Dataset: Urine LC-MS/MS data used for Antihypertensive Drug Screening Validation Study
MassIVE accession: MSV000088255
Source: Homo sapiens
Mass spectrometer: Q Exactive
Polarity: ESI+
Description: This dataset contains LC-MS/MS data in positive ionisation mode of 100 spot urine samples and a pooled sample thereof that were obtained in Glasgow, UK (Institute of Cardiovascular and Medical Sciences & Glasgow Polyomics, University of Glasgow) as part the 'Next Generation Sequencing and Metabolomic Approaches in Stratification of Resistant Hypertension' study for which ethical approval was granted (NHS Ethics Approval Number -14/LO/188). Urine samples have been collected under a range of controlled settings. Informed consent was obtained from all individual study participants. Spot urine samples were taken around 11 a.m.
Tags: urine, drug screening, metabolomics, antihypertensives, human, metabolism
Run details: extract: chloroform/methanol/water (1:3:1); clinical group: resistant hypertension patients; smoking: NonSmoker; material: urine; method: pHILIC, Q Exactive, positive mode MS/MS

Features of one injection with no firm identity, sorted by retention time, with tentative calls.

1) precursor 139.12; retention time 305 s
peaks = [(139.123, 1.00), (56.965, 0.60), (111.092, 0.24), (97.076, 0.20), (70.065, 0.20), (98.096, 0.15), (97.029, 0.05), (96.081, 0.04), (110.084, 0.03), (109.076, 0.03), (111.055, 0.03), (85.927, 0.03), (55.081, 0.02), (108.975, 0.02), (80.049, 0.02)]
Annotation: Not annotated.

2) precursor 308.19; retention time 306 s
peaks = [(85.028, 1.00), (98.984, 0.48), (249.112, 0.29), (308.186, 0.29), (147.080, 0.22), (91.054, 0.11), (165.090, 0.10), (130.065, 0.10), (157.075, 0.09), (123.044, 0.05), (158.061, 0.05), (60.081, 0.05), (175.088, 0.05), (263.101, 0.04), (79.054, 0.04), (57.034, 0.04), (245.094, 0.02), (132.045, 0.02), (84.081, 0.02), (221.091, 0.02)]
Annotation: Small ions: 130.065 C9H8N+, 91.054 C7H7+, 85.028 C4H5O2+. Possible markers: 85.028 (the acylcarnitine marker).

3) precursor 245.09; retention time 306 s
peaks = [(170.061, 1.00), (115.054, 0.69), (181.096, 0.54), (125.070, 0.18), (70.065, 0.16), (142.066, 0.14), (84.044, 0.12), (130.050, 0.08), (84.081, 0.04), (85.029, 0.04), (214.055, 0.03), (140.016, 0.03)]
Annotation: Small ions: 130.050 C5H8NO3+, 115.054 C9H7+, 84.044 C4H6NO+, 70.065 C4H8N+. Possible markers: 70.065 (proline immonium).

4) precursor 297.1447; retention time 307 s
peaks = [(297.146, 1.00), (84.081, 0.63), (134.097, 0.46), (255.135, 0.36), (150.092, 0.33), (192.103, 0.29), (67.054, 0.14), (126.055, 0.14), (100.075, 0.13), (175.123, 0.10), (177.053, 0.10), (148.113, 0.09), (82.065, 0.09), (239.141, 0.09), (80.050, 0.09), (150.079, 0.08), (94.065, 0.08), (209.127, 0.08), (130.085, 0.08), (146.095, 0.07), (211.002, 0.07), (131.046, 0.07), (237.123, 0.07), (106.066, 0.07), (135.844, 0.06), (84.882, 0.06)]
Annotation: Small ions: 150.092 C9H12NO+, 148.113 C10H14N+, 134.097 C9H12N+, 126.055 C6H8NO2+, 94.065 C6H8N+, 84.081 C5H10N+, 82.065 C5H8N+, 80.050 C5H6N+, 67.054 C5H7+. Possible markers: 84.081 (lysine or pipecolate immonium).

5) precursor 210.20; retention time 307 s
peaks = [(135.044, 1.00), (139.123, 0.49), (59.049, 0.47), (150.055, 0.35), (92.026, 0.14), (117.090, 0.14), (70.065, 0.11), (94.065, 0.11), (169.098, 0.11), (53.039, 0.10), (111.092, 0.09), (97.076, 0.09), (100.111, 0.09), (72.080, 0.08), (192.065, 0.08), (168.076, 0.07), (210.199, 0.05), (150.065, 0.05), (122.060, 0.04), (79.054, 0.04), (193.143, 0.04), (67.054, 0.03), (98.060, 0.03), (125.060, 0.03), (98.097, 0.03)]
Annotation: No confident match or formula.

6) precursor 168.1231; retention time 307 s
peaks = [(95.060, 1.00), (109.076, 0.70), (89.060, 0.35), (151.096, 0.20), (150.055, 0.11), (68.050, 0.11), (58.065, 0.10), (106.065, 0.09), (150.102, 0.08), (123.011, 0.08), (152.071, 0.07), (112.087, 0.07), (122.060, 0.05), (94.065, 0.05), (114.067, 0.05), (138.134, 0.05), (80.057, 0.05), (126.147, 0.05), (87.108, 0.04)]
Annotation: Small ions: 112.087 C5H10N3+, 109.076 C6H9N2+, 95.060 C5H7N2+.

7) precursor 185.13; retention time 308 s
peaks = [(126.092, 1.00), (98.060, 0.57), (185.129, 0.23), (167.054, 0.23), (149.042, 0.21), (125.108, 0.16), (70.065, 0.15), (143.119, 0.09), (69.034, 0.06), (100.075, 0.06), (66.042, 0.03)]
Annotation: Small ions: 126.092 C7H12NO+, 125.108 C7H13N2+, 100.075 C5H10NO+, 98.060 C5H8NO+, 70.065 C4H8N+, 69.034 C4H5O+. Possible markers: 70.065 (proline immonium).

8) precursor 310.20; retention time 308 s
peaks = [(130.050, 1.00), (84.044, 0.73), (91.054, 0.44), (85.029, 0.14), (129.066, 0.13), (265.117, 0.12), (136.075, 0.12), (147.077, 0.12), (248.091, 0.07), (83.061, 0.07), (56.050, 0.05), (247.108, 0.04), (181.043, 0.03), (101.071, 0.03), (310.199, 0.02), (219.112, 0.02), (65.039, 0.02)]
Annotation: Small ions: 130.050 C5H8NO3+, 91.054 C7H7+, 85.029 C4H5O2+, 84.044 C4H6NO+, 83.061 C4H7N2+. Possible markers: 91.054 (benzyl or tropylium), 84.044 (glutamate or glutamine fragment).

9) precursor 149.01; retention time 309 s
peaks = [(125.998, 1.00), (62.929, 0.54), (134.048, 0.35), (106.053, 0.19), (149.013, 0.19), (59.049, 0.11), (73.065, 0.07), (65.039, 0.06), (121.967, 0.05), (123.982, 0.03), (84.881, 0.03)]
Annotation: No annotation.

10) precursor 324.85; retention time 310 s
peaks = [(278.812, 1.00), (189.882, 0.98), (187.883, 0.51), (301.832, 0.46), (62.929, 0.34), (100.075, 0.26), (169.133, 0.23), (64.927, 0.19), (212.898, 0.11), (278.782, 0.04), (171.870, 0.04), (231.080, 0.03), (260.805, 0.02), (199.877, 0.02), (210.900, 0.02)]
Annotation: Reads as inorganic or metal-containing ion.

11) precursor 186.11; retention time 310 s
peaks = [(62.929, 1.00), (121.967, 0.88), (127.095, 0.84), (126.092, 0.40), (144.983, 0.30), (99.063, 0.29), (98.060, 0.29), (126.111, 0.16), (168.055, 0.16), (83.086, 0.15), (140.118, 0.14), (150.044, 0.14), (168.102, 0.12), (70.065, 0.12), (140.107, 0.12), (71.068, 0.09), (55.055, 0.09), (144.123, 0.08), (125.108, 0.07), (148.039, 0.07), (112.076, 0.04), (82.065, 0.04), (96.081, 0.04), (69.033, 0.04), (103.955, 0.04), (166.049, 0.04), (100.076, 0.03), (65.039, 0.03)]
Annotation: Small ions: 140.118 C7H14N3+.

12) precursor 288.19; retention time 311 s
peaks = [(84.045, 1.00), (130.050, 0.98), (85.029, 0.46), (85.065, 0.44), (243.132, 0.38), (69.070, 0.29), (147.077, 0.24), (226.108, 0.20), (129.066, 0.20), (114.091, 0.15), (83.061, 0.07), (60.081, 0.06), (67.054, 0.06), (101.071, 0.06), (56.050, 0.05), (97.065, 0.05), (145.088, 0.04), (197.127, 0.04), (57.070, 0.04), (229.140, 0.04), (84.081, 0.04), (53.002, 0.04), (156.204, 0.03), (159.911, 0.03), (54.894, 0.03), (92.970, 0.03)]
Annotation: Small ions: 129.066 C5H9N2O2+, 114.091 C6H12NO+, 85.065 C5H9O+, 85.029 C4H5O2+, 84.045 C4H6NO+, 83.061 C4H7N2+, 69.070 C5H9+, 67.054 C5H7+, 60.081 C3H10N+, 56.050 C3H6N+. Possible markers: 85.029 (the acylcarnitine marker), 84.045 (glutamate or glutamine fragment).

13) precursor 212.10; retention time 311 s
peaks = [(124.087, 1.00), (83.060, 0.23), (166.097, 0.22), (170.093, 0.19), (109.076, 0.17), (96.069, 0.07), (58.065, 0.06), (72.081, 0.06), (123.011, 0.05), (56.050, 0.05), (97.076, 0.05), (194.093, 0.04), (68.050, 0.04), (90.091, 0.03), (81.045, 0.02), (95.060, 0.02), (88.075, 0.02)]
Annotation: Small ions: 170.093 C7H12N3O2+, 83.060 C4H7N2+, 72.081 C4H10N+, 58.065 C3H8N+, 56.050 C3H6N+.

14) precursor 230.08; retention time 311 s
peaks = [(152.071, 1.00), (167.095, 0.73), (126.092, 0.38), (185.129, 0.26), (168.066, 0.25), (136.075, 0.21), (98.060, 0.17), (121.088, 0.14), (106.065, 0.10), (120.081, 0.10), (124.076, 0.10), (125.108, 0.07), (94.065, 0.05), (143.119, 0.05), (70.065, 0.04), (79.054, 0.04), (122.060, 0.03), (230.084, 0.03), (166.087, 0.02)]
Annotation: Small ions: 168.066 C8H10NO3+, 152.071 C8H10NO2+, 126.092 C7H12NO+, 125.108 C7H13N2+, 124.076 C7H10NO+, 120.081 C8H10N+, 106.065 C7H8N+, 98.060 C5H8NO+.

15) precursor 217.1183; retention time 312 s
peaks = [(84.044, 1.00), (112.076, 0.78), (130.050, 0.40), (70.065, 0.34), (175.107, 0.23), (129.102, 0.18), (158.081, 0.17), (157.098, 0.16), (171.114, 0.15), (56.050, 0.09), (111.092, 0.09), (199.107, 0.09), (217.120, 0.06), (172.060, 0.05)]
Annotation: Small ions: 158.081 C7H12NO3+, 130.050 C5H8NO3+, 112.076 C6H10NO+, 111.092 C6H11N2+, 84.044 C4H6NO+, 70.065 C4H8N+, 56.050 C3H6N+. Possible markers: 84.044 (glutamate or glutamine fragment), 70.065 (proline immonium).

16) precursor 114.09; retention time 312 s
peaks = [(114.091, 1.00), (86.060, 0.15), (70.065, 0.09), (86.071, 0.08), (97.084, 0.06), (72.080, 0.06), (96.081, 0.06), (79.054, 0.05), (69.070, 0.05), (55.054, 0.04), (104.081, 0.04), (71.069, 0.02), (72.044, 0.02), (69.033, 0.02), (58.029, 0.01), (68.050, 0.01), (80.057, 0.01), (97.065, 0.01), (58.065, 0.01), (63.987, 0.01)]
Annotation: Small ions: 97.065 C6H9O+, 96.081 C6H10N+, 86.071 C3H8N3+, 86.060 C4H8NO+, 72.080 C4H10N+, 72.044 C3H6NO+, 70.065 C4H8N+, 69.070 C5H9+, 69.033 C4H5O+, 68.050 C4H6N+, 58.065 C3H8N+, 58.029 C2H4NO+, 55.054 C4H7+. Possible markers: 70.065 (proline immonium).

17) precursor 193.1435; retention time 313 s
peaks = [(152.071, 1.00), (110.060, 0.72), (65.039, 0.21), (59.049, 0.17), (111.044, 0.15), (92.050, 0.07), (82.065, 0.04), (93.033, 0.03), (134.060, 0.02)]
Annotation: Small ions: 92.050 C6H6N+, 59.049 C3H7O+.

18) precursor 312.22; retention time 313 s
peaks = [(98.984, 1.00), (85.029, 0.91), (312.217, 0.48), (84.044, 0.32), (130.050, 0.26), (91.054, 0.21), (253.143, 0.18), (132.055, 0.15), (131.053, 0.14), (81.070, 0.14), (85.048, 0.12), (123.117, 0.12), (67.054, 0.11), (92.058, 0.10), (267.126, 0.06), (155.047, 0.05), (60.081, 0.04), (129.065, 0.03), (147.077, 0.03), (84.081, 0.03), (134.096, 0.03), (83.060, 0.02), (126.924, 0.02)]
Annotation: Small ions: 123.117 C9H15+, 91.054 C7H7+, 85.029 C4H5O2+, 84.044 C4H6NO+, 81.070 C6H9+, 67.054 C5H7+. Possible markers: 91.054 (benzyl or tropylium), 85.029 (the acylcarnitine marker), 84.044 (glutamate or glutamine fragment).

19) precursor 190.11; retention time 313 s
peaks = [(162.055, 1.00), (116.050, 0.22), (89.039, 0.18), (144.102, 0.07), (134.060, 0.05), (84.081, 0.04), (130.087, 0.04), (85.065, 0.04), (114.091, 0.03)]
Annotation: Small ions: 116.050 C8H6N+.
